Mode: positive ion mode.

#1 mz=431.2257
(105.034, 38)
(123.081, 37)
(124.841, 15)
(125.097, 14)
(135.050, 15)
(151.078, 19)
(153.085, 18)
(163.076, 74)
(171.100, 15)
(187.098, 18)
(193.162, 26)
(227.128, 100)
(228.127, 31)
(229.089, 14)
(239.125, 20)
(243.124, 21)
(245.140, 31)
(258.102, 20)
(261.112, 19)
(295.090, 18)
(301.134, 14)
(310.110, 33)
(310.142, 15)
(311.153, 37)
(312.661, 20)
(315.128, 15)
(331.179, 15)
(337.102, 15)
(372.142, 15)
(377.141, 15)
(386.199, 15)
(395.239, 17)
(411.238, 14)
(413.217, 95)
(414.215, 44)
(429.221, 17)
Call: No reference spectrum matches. Formula: undetermined. Neutral losses: H2O to 413.217. Fragments with one fitting formula: 125.097 C8H13O+. Retention time: 4.2 min.

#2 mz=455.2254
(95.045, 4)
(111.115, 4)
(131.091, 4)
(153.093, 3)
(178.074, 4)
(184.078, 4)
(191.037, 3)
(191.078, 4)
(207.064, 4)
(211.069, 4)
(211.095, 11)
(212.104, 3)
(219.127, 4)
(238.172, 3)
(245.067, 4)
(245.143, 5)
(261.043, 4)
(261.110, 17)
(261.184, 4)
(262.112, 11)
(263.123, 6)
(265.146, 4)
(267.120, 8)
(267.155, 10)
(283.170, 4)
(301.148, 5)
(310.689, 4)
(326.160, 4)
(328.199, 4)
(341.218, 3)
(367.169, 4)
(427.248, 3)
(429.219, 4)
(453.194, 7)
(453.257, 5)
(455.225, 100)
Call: Composition C21H36NaO9+; not identified further. Another ion of the same compound would help confirm this. Retention time: 4.4 min.

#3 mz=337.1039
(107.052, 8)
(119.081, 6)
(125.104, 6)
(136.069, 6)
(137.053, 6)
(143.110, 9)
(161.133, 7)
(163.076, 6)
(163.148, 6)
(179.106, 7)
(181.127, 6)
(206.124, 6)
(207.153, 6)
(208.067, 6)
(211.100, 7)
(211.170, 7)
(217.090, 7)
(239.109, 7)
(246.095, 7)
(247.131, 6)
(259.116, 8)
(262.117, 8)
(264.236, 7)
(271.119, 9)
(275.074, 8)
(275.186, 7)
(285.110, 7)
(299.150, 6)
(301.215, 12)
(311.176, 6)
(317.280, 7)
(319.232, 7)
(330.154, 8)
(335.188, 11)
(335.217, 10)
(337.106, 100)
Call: Tentative composition C18H18NaO5+. Another ion of the same compound would help confirm this. Retention time: 4.5 min.

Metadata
Organism or sample type: Homo sapiens
MS platform: maXis (Bruker Daltonics maXis series)
Preparation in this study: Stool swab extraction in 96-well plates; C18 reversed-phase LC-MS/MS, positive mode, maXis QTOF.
Material: human stool
Project: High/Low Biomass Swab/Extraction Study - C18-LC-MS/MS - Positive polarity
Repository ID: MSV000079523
